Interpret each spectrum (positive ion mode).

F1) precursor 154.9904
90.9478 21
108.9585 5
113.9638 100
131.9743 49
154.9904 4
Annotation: Reads as inorganic or metal-containing ion. RT = 5.0 min

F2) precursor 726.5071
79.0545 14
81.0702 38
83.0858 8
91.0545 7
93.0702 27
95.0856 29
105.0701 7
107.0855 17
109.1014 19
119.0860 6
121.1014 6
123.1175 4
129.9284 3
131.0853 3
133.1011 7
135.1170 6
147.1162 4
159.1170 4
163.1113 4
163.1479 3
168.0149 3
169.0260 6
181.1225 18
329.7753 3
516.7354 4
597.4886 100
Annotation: [M+NH4]+ of C40H69O8P; a weak lead is CCC=CCC=CCC=CCCCCCCCC(=O)OC(COC(=O)CCCCCCCC=CCC=CCCCCC)COP(=O)(O)OC or something close to it. Class: Glycerophospholipids. RT = 5.0 min.
Possible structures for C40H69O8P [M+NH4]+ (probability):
CCC=CCC=CCC=CCCCCCCCC(=O)OC(COC(=O)CCCCCCCC=CCC=CCCCCC)COP(=O)(O)OC 0.65
CCC=CCC=CCC=CCCCCCCCCCC(=O)OC(COC(=O)CCCCCCCC=CCC=CCCC)COP(=O)(O)OC 0.04
something else 0.31
Peak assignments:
79.0545 = C6H7+
81.0702 = C6H9+
83.0858 = C6H11+
91.0545 = C7H7+
93.0702 = C7H9+
95.0856 = C7H11+
105.0701 = C8H9+
107.0855 = C8H11+
109.1014 = C8H13+
119.0860 = C9H11+
121.1014 = C9H13+
123.1175 = C9H15+
133.1011 = C10H13+
135.1170 = C10H15+
169.0260 = C4H10O5P+
181.1225 = C11H17O2+
597.4886 = C39H65O4+

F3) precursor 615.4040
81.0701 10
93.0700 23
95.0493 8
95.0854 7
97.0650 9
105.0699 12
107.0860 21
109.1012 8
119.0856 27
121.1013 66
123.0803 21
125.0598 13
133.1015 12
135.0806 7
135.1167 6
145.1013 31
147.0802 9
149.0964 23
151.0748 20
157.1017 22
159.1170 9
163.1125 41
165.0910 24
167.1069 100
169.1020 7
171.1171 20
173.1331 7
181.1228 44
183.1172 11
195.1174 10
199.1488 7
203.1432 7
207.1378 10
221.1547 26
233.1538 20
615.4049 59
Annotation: Tentative composition C40H55O5+. RT = 5.1 min.
Peak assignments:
81.0701 = C6H9+
93.0700 = C7H9+
95.0493 = C6H7O+
95.0854 = C7H11+
97.0650 = C6H9O+
105.0699 = C8H9+
107.0860 = C8H11+
109.1012 = C8H13+
119.0856 = C9H11+
121.1013 = C9H13+
123.0803 = C8H11O+
125.0598 = C7H9O2+
133.1015 = C10H13+
135.0806 = C9H11O+
135.1167 = C10H15+
145.1013 = C11H13+
147.0802 = C10H11O+
149.0964 = C10H13O+
151.0748 = C9H11O2+
157.1017 = C12H13+
159.1170 = C12H15+
163.1125 = C11H15O+
165.0910 = C10H13O2+
167.1069 = C10H15O2+
169.1020 = C13H13+
171.1171 = C13H15+
173.1331 = C13H17+
181.1228 = C11H17O2+
183.1172 = C14H15+
195.1174 = C15H15+
199.1488 = C15H19+
203.1432 = C14H19O+
207.1378 = C13H19O2+
221.1547 = C14H21O2+
233.1538 = C15H21O2+
615.4049 = C40H55O5+ precursor

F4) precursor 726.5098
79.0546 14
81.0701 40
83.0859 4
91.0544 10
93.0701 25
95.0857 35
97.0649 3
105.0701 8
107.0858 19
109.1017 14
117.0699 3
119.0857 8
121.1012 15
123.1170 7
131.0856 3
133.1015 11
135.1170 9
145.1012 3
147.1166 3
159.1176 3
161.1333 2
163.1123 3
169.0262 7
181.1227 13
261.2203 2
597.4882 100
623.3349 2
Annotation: [M+NH4]+ of C40H69O8P; a weak lead is CCC=CCC=CCC=CCCCCCCCC(=O)OC(COC(=O)CCCCCCCC=CCC=CCCCCC)COP(=O)(O)OC or something close to it. Class: Glycerophospholipids. RT = 5.1 min.
Possible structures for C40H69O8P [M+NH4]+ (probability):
CCC=CCC=CCC=CCCCCCCCC(=O)OC(COC(=O)CCCCCCCC=CCC=CCCCCC)COP(=O)(O)OC 0.66
CCC=CCC=CCC=CCCCCCCCCCC(=O)OC(COC(=O)CCCCCCCC=CCC=CCCC)COP(=O)(O)OC 0.04
something else 0.30
Peak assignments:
79.0546 = C6H7+
81.0701 = C6H9+
91.0544 = C7H7+
93.0701 = C7H9+
95.0857 = C7H11+
105.0701 = C8H9+
107.0858 = C8H11+
109.1017 = C8H13+
119.0857 = C9H11+
121.1012 = C9H13+
123.1170 = C9H15+
133.1015 = C10H13+
135.1170 = C10H15+
169.0262 = C4H10O5P+
181.1227 = C11H17O2+

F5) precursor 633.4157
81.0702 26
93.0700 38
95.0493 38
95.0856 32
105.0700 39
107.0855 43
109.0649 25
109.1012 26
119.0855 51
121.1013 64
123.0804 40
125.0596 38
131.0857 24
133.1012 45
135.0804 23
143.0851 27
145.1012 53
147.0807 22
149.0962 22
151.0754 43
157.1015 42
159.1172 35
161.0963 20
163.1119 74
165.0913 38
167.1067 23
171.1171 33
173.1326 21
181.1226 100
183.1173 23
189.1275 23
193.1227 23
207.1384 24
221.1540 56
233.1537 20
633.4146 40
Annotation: Tentative composition C40H57O6+. RT = 5.1 min.
Peak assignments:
81.0702 = C6H9+
93.0700 = C7H9+
95.0493 = C6H7O+
95.0856 = C7H11+
105.0700 = C8H9+
107.0855 = C8H11+
109.0649 = C7H9O+
109.1012 = C8H13+
119.0855 = C9H11+
121.1013 = C9H13+
123.0804 = C8H11O+
125.0596 = C7H9O2+
131.0857 = C10H11+
133.1012 = C10H13+
135.0804 = C9H11O+
143.0851 = C11H11+
145.1012 = C11H13+
147.0807 = C10H11O+
149.0962 = C10H13O+
151.0754 = C9H11O2+
157.1015 = C12H13+
159.1172 = C12H15+
161.0963 = C11H13O+
163.1119 = C11H15O+
165.0913 = C10H13O2+
167.1067 = C10H15O2+
171.1171 = C13H15+
173.1326 = C13H17+
181.1226 = C11H17O2+
183.1173 = C14H15+
189.1275 = C13H17O+
193.1227 = C12H17O2+
207.1384 = C13H19O2+
221.1540 = C14H21O2+
233.1537 = C15H21O2+
633.4146 = C40H57O6+ precursor

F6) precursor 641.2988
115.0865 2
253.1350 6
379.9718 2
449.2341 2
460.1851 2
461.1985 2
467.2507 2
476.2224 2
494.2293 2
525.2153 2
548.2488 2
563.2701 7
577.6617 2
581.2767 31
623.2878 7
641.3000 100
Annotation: Tentative composition C36H41N4O7+. Class: Tetrapyrroles and derivatives. RT = 5.2 min.
Possible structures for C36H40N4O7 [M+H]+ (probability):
CC(=O)OC(C)C1=C(C)c2cc3nc(cc4[nH]c(cc5[nH]c(cc1n2)c(C)c5C(C)O)c(C)c4CCC(=O)O)C(CCC(=O)O)=C3C 0.21
CC(=O)OC(C)C1=C(C)c2cc3[nH]c(cc4[nH]c(cc5nc(cc1n2)C(C)=C5CCC(=O)O)c(CCC(=O)O)c4C)c(C)c3C(C)O 0.11
something else 0.68
Peak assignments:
115.0865 = C5H11N2O+
460.1851 = C26H26N3O5+
461.1985 = C29H25N4O2+
476.2224 = C32H30NO3+
494.2293 = C27H32N3O6+
581.2767 = C34H37N4O5+ (loss of C2H4O2)
623.2878 = C36H39N4O6+ (loss of H2O)
641.3000 = C36H41N4O7+ precursor

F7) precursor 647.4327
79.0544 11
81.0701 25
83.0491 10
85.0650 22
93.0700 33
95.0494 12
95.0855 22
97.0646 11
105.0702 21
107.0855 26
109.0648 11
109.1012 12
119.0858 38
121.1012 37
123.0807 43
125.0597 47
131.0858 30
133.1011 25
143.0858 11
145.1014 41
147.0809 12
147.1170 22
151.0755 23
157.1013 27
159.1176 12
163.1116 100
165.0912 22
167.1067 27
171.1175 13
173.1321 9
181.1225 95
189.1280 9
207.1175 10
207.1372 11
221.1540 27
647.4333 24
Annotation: Fragments with one fitting formula: 173.1321 C13H17+, 171.1175 C13H15+, 163.1116 C11H15O+, 159.1176 C12H15+, 157.1013 C12H13+, 147.1170 C11H15+, 145.1014 C11H13+, 143.0858 C11H11+, 133.1011 C10H13+, 131.0858 C10H11+, 125.0597 C7H9O2+, 123.0807 C8H11O+, 121.1012 C9H13+, 119.0858 C9H11+, 109.1012 C8H13+, 109.0648 C7H9O+, 107.0855 C8H11+, 105.0702 C8H9+, 97.0646 C6H9O+, 95.0855 C7H11+, 95.0494 C6H7O+, 93.0700 C7H9+, 85.0650 C5H9O+, 83.0491 C5H7O+, 81.0701 C6H9+, 79.0544 C6H7+. Ranked ion formulas (unconfirmed): C41H59O6+ (100% of fragment height). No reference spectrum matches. RT = 5.2 min

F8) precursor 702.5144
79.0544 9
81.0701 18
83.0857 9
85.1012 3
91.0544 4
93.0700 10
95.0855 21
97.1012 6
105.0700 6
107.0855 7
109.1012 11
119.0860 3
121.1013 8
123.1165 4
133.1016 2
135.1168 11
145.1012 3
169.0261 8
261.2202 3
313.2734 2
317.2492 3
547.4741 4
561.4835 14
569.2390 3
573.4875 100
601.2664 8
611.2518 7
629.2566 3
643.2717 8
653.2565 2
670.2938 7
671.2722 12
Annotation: Fragments with one fitting formula: 135.1168 C10H15+, 121.1013 C9H13+, 109.1012 C8H13+, 107.0855 C8H11+, 105.0700 C8H9+, 97.1012 C7H13+, 95.0855 C7H11+, 93.0700 C7H9+, 83.0857 C6H11+, 81.0701 C6H9+, 79.0544 C6H7+. Formula: undetermined. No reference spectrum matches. RT = 5.2 min

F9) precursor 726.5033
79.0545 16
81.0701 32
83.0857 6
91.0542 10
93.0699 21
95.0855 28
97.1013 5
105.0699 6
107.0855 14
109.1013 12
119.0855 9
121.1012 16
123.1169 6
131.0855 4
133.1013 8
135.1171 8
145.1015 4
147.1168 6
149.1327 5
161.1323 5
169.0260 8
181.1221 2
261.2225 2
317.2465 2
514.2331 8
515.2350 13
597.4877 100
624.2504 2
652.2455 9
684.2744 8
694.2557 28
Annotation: [M+NH4]+ of C40H69O8P; a weak lead is CCC=CCC=CCC=CCCCCCCCC(=O)OC(COC(=O)CCCCCCCC=CCC=CCCCCC)COP(=O)(O)OC or something close to it. Class: Glycerophospholipids. RT = 5.2 min.
Possible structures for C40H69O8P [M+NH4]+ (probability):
CCC=CCC=CCC=CCCCCCCCC(=O)OC(COC(=O)CCCCCCCC=CCC=CCCCCC)COP(=O)(O)OC 0.65
CCC=CCC=CCC=CCCCCCCCCCC(=O)OC(COC(=O)CCCCCCCC=CCC=CCCC)COP(=O)(O)OC 0.04
something else 0.31
Peak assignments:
79.0545 = C6H7+
81.0701 = C6H9+
83.0857 = C6H11+
91.0542 = C7H7+
93.0699 = C7H9+
95.0855 = C7H11+
97.1013 = C7H13+
105.0699 = C8H9+
107.0855 = C8H11+
109.1013 = C8H13+
119.0855 = C9H11+
121.1012 = C9H13+
123.1169 = C9H15+
131.0855 = C10H11+
133.1013 = C10H13+
135.1171 = C10H15+
145.1015 = C11H13+
147.1168 = C11H15+
149.1327 = C11H17+
161.1323 = C12H17+
169.0260 = C4H10O5P+

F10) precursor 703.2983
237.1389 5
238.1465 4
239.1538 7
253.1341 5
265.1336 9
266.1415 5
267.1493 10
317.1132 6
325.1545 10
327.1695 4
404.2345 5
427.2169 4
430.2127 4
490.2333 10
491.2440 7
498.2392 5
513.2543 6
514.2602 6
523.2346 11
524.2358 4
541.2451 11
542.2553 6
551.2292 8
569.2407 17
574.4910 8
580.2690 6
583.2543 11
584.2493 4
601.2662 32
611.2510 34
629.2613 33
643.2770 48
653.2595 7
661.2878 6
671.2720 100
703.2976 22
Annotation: Tentative composition C37H43N4O10+. RT = 5.2 min.
Peak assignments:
237.1389 = C16H17N2+
239.1538 = C16H19N2+
253.1341 = C16H17N2O+
265.1336 = C17H17N2O+
267.1493 = C17H19N2O+
317.1132 = C16H17N2O5+
325.1545 = C19H21N2O3+
404.2345 = C25H30N3O2+
490.2333 = C28H32N3O5+
498.2392 = C30H32N3O4+
514.2602 = C32H36NO5+
523.2346 = C31H31N4O4+
541.2451 = C31H33N4O5+
542.2553 = C33H36NO6+
580.2690 = C36H38NO6+
601.2662 = C33H37N4O7+
611.2510 = C34H35N4O7+ (loss of C3H8O3)
629.2613 = C34H37N4O8+ (loss of C3H6O2)
643.2770 = C35H39N4O8+ (loss of C2H4O2)
653.2595 = C36H37N4O8+ (loss of CH6O2)
661.2878 = C35H41N4O9+ (loss of C2H2O)
671.2720 = C36H39N4O9+ (loss of CH4O)
703.2976 = C37H43N4O10+ precursor

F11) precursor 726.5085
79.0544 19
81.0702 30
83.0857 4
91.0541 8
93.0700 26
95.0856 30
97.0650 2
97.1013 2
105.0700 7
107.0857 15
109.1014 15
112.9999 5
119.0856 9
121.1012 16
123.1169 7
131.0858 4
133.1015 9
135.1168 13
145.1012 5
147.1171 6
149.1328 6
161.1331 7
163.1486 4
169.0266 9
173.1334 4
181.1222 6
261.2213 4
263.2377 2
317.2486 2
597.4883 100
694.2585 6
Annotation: [M+NH4]+ of C40H69O8P; a weak lead is CCC=CCC=CCC=CCCCCCCCC(=O)OC(COC(=O)CCCCCCCC=CCC=CCCCCC)COP(=O)(O)OC or something close to it. Class: Glycerophospholipids. RT = 5.2 min.
Possible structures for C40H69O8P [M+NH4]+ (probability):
CCC=CCC=CCC=CCCCCCCCC(=O)OC(COC(=O)CCCCCCCC=CCC=CCCCCC)COP(=O)(O)OC 0.66
CCC=CCC=CCC=CCCCCCCCCCC(=O)OC(COC(=O)CCCCCCCC=CCC=CCCC)COP(=O)(O)OC 0.04
something else 0.30
Peak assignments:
79.0544 = C6H7+
81.0702 = C6H9+
83.0857 = C6H11+
91.0541 = C7H7+
93.0700 = C7H9+
95.0856 = C7H11+
105.0700 = C8H9+
107.0857 = C8H11+
109.1014 = C8H13+
112.9999 = CH6O4P+
119.0856 = C9H11+
121.1012 = C9H13+
123.1169 = C9H15+
131.0858 = C10H11+
133.1015 = C10H13+
135.1168 = C10H15+
145.1012 = C11H13+
147.1171 = C11H15+
149.1328 = C11H17+
161.1331 = C12H17+
169.0266 = C4H10O5P+
181.1222 = C11H17O2+
261.2213 = C18H29O+

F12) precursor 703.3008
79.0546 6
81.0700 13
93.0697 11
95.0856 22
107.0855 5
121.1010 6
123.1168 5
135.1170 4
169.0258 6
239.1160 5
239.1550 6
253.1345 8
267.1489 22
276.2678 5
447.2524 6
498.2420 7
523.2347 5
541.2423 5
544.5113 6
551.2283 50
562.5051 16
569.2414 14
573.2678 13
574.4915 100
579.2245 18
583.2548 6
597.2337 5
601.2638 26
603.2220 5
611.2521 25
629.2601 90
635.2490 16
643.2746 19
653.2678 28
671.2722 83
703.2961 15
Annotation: Tentative composition C37H43N4O10+. A better scan would help confirm this. RT = 5.2 min.
Peak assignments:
79.0546 = C6H7+
81.0700 = C6H9+
93.0697 = C7H9+
95.0856 = C7H11+
107.0855 = C8H11+
121.1010 = C9H13+
123.1168 = C9H15+
135.1170 = C10H15+
239.1550 = C16H19N2+
253.1345 = C16H17N2O+
267.1489 = C17H19N2O+
276.2678 = C19H34N+
447.2524 = C29H35O4+
498.2420 = C35H32NO2+
523.2347 = C31H31N4O4+
541.2423 = C30H37O9+
579.2245 = C32H35O10+
597.2337 = C33H33N4O7+
611.2521 = C34H35N4O7+ (loss of C3H8O3)
629.2601 = C34H37N4O8+ (loss of C3H6O2)
635.2490 = C36H35N4O7+ (loss of CH8O3)
643.2746 = C35H39N4O8+ (loss of C2H4O2)
671.2722 = C36H39N4O9+ (loss of CH4O)
703.2961 = C37H43N4O10+ precursor

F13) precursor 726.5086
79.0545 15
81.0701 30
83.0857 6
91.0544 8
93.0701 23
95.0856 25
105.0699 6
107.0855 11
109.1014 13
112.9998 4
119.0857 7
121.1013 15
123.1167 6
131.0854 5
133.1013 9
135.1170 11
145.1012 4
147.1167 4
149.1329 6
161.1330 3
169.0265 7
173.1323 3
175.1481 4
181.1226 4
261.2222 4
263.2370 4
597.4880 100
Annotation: [M+NH4]+ of C40H69O8P; a weak lead is CCC=CCC=CCC=CCCCCCCCC(=O)OC(COC(=O)CCCCCCCC=CCC=CCCCCC)COP(=O)(O)OC or something close to it. Class: Glycerophospholipids. RT = 5.2 min.
Possible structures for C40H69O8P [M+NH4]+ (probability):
CCC=CCC=CCC=CCCCCCCCC(=O)OC(COC(=O)CCCCCCCC=CCC=CCCCCC)COP(=O)(O)OC 0.66
CCC=CCC=CCC=CCCCCCCCCCC(=O)OC(COC(=O)CCCCCCCC=CCC=CCCC)COP(=O)(O)OC 0.04
something else 0.30
Peak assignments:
79.0545 = C6H7+
81.0701 = C6H9+
83.0857 = C6H11+
91.0544 = C7H7+
93.0701 = C7H9+
95.0856 = C7H11+
105.0699 = C8H9+
107.0855 = C8H11+
109.1014 = C8H13+
119.0857 = C9H11+
121.1013 = C9H13+
123.1167 = C9H15+
131.0854 = C10H11+
133.1013 = C10H13+
135.1170 = C10H15+
147.1167 = C11H15+
149.1329 = C11H17+
169.0265 = C4H10O5P+

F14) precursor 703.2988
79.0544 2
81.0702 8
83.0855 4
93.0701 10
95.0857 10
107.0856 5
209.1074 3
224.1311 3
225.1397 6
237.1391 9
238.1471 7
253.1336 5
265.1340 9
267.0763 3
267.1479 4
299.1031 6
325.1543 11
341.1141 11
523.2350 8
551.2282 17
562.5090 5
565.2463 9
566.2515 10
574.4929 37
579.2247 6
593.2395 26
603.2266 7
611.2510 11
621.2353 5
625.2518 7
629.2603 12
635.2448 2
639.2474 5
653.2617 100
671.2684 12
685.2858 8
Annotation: Tentative composition C37H43N4O10+. A better scan would help confirm this. RT = 5.3 min.
Peak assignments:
81.0702 = C6H9+
83.0855 = C6H11+
93.0701 = C7H9+
95.0857 = C7H11+
107.0856 = C8H11+
225.1397 = C15H17N2+
237.1391 = C16H17N2+
253.1336 = C16H17N2O+
265.1340 = C17H17N2O+
299.1031 = C16H15N2O4+
325.1543 = C19H21N2O3+
341.1141 = C18H17N2O5+
523.2350 = C31H31N4O4+
579.2247 = C32H35O10+
603.2266 = C35H31N4O6+
611.2510 = C34H35N4O7+ (loss of C3H8O3)
621.2353 = C35H33N4O7+ (loss of C2H10O3)
625.2518 = C31H37N4O10+ (loss of C6H6)
629.2603 = C34H37N4O8+ (loss of C3H6O2)
639.2474 = C35H35N4O8+ (loss of C2H8O2)
653.2617 = C36H37N4O8+ (loss of CH6O2)
685.2858 = C37H41N4O9+ (loss of H2O)

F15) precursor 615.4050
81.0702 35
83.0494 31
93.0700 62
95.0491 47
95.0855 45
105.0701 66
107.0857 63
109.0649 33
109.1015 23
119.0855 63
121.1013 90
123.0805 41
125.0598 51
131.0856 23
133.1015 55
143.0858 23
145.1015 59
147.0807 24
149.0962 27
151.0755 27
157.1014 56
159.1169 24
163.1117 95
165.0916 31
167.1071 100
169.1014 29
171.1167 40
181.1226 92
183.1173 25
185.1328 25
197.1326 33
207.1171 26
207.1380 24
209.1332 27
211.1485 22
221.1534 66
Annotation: Tentative composition C40H55O5+. RT = 5.3 min.
Peak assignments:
81.0702 = C6H9+
83.0494 = C5H7O+
93.0700 = C7H9+
95.0491 = C6H7O+
95.0855 = C7H11+
105.0701 = C8H9+
107.0857 = C8H11+
109.0649 = C7H9O+
109.1015 = C8H13+
119.0855 = C9H11+
121.1013 = C9H13+
123.0805 = C8H11O+
125.0598 = C7H9O2+
131.0856 = C10H11+
133.1015 = C10H13+
143.0858 = C11H11+
145.1015 = C11H13+
147.0807 = C10H11O+
149.0962 = C10H13O+
151.0755 = C9H11O2+
157.1014 = C12H13+
159.1169 = C12H15+
163.1117 = C11H15O+
165.0916 = C10H13O2+
167.1071 = C10H15O2+
169.1014 = C13H13+
171.1167 = C13H15+
181.1226 = C11H17O2+
183.1173 = C14H15+
185.1328 = C14H17+
197.1326 = C15H17+
207.1171 = C16H15+
207.1380 = C13H19O2+
209.1332 = C16H17+
211.1485 = C16H19+
221.1534 = C14H21O2+

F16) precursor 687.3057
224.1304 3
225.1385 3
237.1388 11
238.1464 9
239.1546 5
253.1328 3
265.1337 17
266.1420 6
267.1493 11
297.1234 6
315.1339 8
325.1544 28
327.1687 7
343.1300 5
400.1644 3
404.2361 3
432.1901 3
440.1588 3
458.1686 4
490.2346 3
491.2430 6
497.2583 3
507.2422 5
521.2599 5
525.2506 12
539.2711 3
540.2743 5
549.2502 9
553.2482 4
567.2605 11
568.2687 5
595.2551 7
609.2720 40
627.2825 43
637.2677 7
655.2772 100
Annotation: Ion C37H43N4O9+, likely [M+H]+ of C37H42N4O9; structure open. Class: Tetrapyrroles and derivatives. RT = 5.3 min.
Peak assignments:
237.1388 = C16H17N2+
239.1546 = C16H19N2+
265.1337 = C17H17N2O+
267.1493 = C17H19N2O+
297.1234 = C17H17N2O3+
315.1339 = C17H19N2O4+
325.1544 = C19H21N2O3+
343.1300 = C18H19N2O5+
507.2422 = C36H31N2O+
521.2599 = C25H37N4O8+
525.2506 = C31H33N4O4+
540.2743 = C34H38NO5+
568.2687 = C35H38NO6+
595.2551 = C34H35N4O6+ (loss of C3H8O3)
609.2720 = C35H37N4O6+ (loss of C2H6O3)
627.2825 = C35H39N4O7+ (loss of C2H4O2)
637.2677 = C36H37N4O7+ (loss of CH6O2)
655.2772 = C36H39N4O8+ (loss of CH4O)

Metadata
Species: Cucumis melo (melon)
Mass spectrometer: Q Exactive
Treatment: untreated control
Material: leaves
Time: 5 days
Dataset: bacterized leaves
Repository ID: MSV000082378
